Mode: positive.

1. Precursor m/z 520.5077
282.278 | 1.000 <C18H36NO+> / 283.279 | 0.217 / 280.257 | 0.128 / 284.286 | 0.096 / 264.260 | 0.087 / 182.191 | 0.079 <C12H24N+> / 184.207 | 0.073 <C12H26N+> / 163.153 | 0.073 / 95.088 | 0.066 / 238.223 | 0.065 /
239.217 | 0.057 / 256.260 | 0.056 / 518.288 | 0.054 / 156.142 | 0.054 / 170.190 | 0.050 <C11H24N+> / 268.296 | 0.049 / 283.314 | 0.049 / 228.228 | 0.040 / 214.166 | 0.039 / 284.256 | 0.036 /
347.181 | 0.036 / 269.298 | 0.035
Assignment: Best ion formula, uncertain: C34H66NO2+. (p = 0.75). It comes off at 8.6 min.

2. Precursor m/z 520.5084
282.278 | 1.000 <C18H36NO+> / 280.263 | 0.368 <C18H34NO+> / 282.320 | 0.290 / 283.282 | 0.247 / 268.301 | 0.223 <C18H38N+> / 264.266 | 0.165 / 149.130 | 0.158 / 281.267 | 0.151 / 284.290 | 0.150 / 135.118 | 0.149 <C10H15+> /
283.320 | 0.102 / 113.097 | 0.097 <C7H13O+> / 262.253 | 0.097 <C18H32N+> / 256.263 | 0.091 <C16H34NO+> / 518.489 | 0.087 / 247.239 | 0.080 / 347.169 | 0.079 / 228.223 | 0.078 / 265.242 | 0.076 / 257.267 | 0.074 /
168.101 | 0.067 <C9H14NO2+> / 139.045 | 0.066
Assignment: Best ion formula, uncertain: C34H66NO2+. (p = 0.89). It comes off at 8.6 min.

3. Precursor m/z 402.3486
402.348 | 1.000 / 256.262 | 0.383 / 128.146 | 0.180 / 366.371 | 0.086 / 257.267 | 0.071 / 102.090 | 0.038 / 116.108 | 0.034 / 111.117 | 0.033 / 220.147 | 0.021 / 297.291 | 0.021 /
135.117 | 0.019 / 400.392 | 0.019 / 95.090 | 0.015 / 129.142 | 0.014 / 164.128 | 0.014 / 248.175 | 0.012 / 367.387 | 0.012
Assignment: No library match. No formula scored well. Low-mass fragments fit 116.108 C6H14NO+, 111.117 C8H15+. It comes off at 8.6 min.

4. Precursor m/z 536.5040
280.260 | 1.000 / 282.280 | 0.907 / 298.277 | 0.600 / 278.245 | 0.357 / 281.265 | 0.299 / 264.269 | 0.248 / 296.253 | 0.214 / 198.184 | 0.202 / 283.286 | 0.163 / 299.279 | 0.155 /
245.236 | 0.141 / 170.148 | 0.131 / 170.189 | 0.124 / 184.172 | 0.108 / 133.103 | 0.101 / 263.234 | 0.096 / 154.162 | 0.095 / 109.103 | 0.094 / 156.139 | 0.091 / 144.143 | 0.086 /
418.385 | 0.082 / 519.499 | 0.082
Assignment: Best ion formula, uncertain: C34H66NO3+. It comes off at 8.7 min.

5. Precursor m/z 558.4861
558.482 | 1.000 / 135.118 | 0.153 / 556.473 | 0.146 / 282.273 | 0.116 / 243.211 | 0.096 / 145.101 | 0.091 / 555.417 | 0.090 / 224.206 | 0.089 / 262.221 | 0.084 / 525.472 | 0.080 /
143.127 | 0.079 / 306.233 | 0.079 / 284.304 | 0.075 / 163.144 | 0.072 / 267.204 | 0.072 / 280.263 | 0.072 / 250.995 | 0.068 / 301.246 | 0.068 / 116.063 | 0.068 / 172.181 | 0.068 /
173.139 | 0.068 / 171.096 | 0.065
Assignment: Best ion formula, uncertain: C34H65NNaO3+. This ion alone may not settle the call. It comes off at 8.7 min.

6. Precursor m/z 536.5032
282.279 | 1.000 <C18H36NO+> / 298.272 | 0.786 <C18H36NO2+> / 280.263 | 0.454 <C18H34NO+> / 299.280 | 0.180 / 264.268 | 0.156 <C18H34N+> / 156.137 | 0.152 / 283.282 | 0.129 / 281.267 | 0.116 / 184.170 | 0.114 <C11H22NO+> / 170.152 | 0.105 /
182.190 | 0.084 <C12H24N+> / 256.266 | 0.083 <C16H34NO+> / 448.451 | 0.079 <C30H58NO+> / 95.088 | 0.068 / 518.486 | 0.061 / 252.231 | 0.058 <C16H30NO+> / 520.508 | 0.053 / 253.232 | 0.053 / 278.250 | 0.045 <C18H32NO+> / 266.285 | 0.043 <C18H36N+> /
462.475 | 0.038 / 224.233 | 0.038
Assignment: C34H66NO3+; most likely C34H65NO3 as [M+H]+. No structure assigned. (p = 0.73). It comes off at 8.7 min.

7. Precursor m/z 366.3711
284.296 | 1.000 <C18H38NO+> / 366.372 | 0.246 <C24H48NO+ (precursor)> / 285.297 | 0.111 / 158.165 | 0.051 / 121.100 | 0.041 <C9H13+> / 284.242 | 0.040 / 151.087 | 0.039 / 223.110 | 0.037 / 244.175 | 0.036 / 149.135 | 0.036 /
192.123 | 0.036 / 285.234 | 0.036 / 179.111 | 0.035 / 165.052 | 0.035 / 286.300 | 0.032 / 245.221 | 0.031
Assignment: [M+H]+ of C24H47NO; probably N-cyclohexyloctadecanamide, CCCCCCCCCCCCCCCCCC(=O)NC1CCCCC1 or a near isomer. A better scan would help confirm this. (p = 0.73). It comes off at 8.8 min.
Structure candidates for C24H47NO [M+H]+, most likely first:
  N-cyclohexyloctadecanamide, CCCCCCCCCCCCCCCCCC(=O)NC1CCCCC1 0.73
  none of these 0.27

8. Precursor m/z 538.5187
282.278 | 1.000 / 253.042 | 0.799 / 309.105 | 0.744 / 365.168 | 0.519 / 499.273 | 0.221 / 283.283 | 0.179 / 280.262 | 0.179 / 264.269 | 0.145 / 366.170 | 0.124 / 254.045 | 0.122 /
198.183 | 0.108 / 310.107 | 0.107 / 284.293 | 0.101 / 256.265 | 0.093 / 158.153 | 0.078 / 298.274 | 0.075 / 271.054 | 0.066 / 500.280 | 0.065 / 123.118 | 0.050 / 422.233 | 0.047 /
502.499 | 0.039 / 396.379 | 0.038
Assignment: C34H68NO3+; most likely C34H67NO3 as [M+H]+. No structure assigned. Much of the strong signal is not assigned to this ion. It comes off at 8.9 min.

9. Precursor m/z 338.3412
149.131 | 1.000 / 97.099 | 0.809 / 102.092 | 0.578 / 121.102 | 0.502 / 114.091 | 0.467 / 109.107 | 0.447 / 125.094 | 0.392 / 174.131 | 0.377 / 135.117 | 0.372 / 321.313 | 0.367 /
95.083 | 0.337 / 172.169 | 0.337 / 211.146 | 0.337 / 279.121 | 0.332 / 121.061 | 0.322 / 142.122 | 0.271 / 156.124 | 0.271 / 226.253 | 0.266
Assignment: C22H44NO+; most likely C22H43NO as [M+H]+. No structure assigned. It comes off at 9.0 min.

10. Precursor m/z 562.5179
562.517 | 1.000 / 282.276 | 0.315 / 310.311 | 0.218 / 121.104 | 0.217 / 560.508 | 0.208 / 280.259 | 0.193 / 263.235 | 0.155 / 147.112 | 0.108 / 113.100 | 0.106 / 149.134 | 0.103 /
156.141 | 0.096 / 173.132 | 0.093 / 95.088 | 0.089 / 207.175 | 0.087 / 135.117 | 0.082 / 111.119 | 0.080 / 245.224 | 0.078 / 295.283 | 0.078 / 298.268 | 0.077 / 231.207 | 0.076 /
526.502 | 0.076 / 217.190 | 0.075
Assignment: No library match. No formula scored well. Neutral losses: 2 H2O to 526.502. Low-mass fragments fit 149.134 C11H17+, 147.112 C6H15N2O2+, 135.117 C10H15+. It comes off at 9.2 min.

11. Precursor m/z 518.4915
280.263 | 1.000 <C18H34NO+> / 278.247 | 0.217 <C18H32NO+> / 266.286 | 0.189 <C18H36N+> / 281.262 | 0.170 / 264.239 | 0.099 / 282.284 | 0.091 / 279.251 | 0.071 / 175.152 | 0.065 / 133.099 | 0.062 / 191.177 | 0.060 /
503.498 | 0.057 / 515.350 | 0.051 / 245.234 | 0.049 / 170.159 | 0.048 / 225.004 | 0.046 / 263.233 | 0.046 / 264.268 | 0.045 <C18H34N+> / 502.500 | 0.044 / 372.762 | 0.043 / 283.275 | 0.043 /
126.138 | 0.042 / 181.117 | 0.042
Assignment: Best ion formula, uncertain: C34H64NO2+. (p = 0.57). It comes off at 9.2 min.

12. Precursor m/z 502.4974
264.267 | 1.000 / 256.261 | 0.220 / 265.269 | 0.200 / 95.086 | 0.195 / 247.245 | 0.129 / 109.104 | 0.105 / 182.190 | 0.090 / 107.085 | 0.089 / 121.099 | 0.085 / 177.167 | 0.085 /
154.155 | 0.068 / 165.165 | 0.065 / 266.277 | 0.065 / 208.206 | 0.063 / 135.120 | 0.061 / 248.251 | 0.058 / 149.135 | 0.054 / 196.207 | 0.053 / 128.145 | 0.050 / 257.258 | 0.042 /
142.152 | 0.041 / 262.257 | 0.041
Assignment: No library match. No formula scored well. Low-mass fragments fit 165.165 C12H21+, 128.145 C8H18N+. It comes off at 9.2 min.

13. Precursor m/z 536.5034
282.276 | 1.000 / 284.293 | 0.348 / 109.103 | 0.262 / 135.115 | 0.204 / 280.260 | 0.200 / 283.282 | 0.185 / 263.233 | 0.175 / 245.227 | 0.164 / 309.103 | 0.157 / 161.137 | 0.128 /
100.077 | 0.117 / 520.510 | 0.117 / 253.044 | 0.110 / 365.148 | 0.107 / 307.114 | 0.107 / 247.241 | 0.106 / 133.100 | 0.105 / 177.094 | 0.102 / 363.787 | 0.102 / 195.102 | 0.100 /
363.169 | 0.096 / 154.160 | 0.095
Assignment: Best ion formula, uncertain: C34H66NO3+. A better scan would help confirm this. Much of the strong signal is not assigned to this ion. It comes off at 9.2 min.

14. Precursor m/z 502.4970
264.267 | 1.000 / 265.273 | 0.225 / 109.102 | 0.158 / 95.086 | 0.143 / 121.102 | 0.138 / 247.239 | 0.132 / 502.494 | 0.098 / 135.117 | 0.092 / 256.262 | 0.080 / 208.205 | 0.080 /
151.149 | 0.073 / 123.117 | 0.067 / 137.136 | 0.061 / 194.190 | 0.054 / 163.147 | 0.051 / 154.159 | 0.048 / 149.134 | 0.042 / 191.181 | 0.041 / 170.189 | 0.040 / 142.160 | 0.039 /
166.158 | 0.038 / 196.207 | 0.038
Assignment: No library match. Candidate ion formulas, none certain: C34H64NO+, score 0.62. Under C34H64NO+: peaks explained: 264.267 C18H34N+, 208.205 C14H26N+, 194.190 C13H24N+, 191.181 C14H23+, 154.159 C10H20N+, 151.149 C11H19+, 149.134 C11H17+, 135.117 C10H15+, 123.117 C9H15+, 121.102 C9H13+, 109.102 C8H13+, 95.086 C7H11+. It comes off at 9.2 min.

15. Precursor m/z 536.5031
282.278 | 1.000 <C18H36NO+> / 172.172 | 0.277 / 280.259 | 0.253 / 284.295 | 0.215 <C18H38NO+> / 283.277 | 0.178 / 298.277 | 0.132 <C18H36NO2+> / 381.804 | 0.126 / 300.290 | 0.116 <C18H38NO2+> / 198.179 | 0.115 / 245.234 | 0.113 /
410.396 | 0.109 / 502.496 | 0.103 / 534.510 | 0.101 / 309.104 | 0.092 / 281.267 | 0.085 / 156.137 | 0.080 / 133.104 | 0.079 / 264.269 | 0.079 <C18H34N+> / 454.780 | 0.078 / 296.272 | 0.077 /
123.044 | 0.076 <C7H7O2+> / 365.158 | 0.075
Assignment: Best ion formula, uncertain: C34H66NO3+. (p = 0.61). It comes off at 9.2 min.

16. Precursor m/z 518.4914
280.263 | 1.000 <C18H34NO+> / 281.265 | 0.224 / 264.268 | 0.177 <C18H34N+> / 263.237 | 0.101 <C18H31O+> / 518.492 | 0.091 <C34H64NO2+ (precursor)> / 266.274 | 0.077 / 282.280 | 0.068 <C18H36NO+> / 279.253 | 0.065 / 95.087 | 0.056 / 280.193 | 0.050 /
156.134 | 0.048 / 278.240 | 0.048 / 245.222 | 0.047 / 109.078 | 0.041 / 123.117 | 0.039 / 516.467 | 0.038 / 163.146 | 0.037 / 147.120 | 0.037 / 157.135 | 0.035 / 175.148 | 0.034 /
165.168 | 0.033 / 107.086 | 0.032
Assignment: Best ion formula, uncertain: C34H64NO2+. (p = 0.57). It comes off at 9.2 min.

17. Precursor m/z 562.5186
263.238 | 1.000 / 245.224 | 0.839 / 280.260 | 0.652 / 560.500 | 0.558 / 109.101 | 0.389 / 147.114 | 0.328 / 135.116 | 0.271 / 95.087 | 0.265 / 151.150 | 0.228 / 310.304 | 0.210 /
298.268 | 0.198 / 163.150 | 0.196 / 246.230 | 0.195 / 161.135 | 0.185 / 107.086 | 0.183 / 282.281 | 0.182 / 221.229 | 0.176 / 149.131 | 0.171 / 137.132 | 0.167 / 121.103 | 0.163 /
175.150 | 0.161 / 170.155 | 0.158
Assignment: Best ion formula, uncertain: C36H68NO3+. It comes off at 9.3 min.

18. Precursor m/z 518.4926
280.262 | 1.000 <C18H34NO+> / 281.265 | 0.200 / 264.265 | 0.111 / 266.286 | 0.075 <C18H36N+> / 518.494 | 0.075 <C34H64NO2+ (precursor)> / 282.278 | 0.063 <C18H36NO+> / 256.265 | 0.062 <C16H34NO+> / 109.103 | 0.048 / 191.177 | 0.042 / 278.246 | 0.037 /
121.101 | 0.036 / 247.243 | 0.034
Assignment: Best ion formula, uncertain: C34H64NO2+. This ion alone may not settle the call. (p = 0.77). It comes off at 9.3 min.

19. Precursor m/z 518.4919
280.263 | 1.000 <C18H34NO+> / 281.265 | 0.223 / 182.190 | 0.139 <C12H24N+> / 264.267 | 0.098 <C18H34N+> / 282.277 | 0.092 <C18H36NO+> / 518.486 | 0.072 / 263.236 | 0.047 <C18H31O+> / 196.211 | 0.042 / 123.115 | 0.042 / 228.233 | 0.041 <C14H30NO+> /
156.138 | 0.036 / 163.151 | 0.034 / 128.107 | 0.033
Assignment: Best ion formula, uncertain: C34H64NO2+. (p = 0.65). It comes off at 9.3 min.

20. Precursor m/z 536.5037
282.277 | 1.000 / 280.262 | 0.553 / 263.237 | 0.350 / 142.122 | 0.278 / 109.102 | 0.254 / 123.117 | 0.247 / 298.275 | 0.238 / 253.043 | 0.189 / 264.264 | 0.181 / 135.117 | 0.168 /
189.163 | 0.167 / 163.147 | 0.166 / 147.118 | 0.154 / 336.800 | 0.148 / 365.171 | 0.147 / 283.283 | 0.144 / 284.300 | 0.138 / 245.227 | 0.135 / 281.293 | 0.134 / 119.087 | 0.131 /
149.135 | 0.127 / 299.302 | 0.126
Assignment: Best ion formula, uncertain: C34H66NO3+. It comes off at 9.3 min.

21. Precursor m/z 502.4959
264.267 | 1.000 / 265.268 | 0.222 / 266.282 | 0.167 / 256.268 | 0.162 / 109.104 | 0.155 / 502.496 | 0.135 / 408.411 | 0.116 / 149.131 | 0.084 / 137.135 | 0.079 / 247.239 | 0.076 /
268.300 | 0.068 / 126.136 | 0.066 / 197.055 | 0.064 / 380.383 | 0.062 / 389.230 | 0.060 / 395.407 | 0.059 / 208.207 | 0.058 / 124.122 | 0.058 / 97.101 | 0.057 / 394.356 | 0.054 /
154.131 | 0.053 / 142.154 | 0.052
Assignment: Best ion formula, uncertain: C34H64NO+. It comes off at 9.4 min.

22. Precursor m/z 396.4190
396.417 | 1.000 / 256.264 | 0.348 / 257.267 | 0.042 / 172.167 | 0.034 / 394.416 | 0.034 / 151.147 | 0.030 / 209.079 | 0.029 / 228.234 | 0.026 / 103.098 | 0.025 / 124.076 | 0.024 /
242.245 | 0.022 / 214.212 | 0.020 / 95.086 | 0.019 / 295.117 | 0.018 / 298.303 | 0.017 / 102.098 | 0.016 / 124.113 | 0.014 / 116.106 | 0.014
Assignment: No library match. Candidate ion formulas, none certain: C26H54NO+, score 0.60. Top candidate: [M+H]+ of C26H53NO. Under C26H54NO+: main product ions: 256.264 C16H34NO+, 228.234 C14H30NO+, 151.147 C11H19+, 124.113 C8H14N+, 95.086 C7H11+. It comes off at 9.4 min.

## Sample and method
Source: Bacillus subtilis
MS platform: maXis
Study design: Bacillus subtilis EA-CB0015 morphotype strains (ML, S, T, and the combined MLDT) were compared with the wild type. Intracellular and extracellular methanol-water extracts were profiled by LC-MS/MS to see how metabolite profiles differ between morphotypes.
Run details: strain: EA-CB0015; run type: standard
Data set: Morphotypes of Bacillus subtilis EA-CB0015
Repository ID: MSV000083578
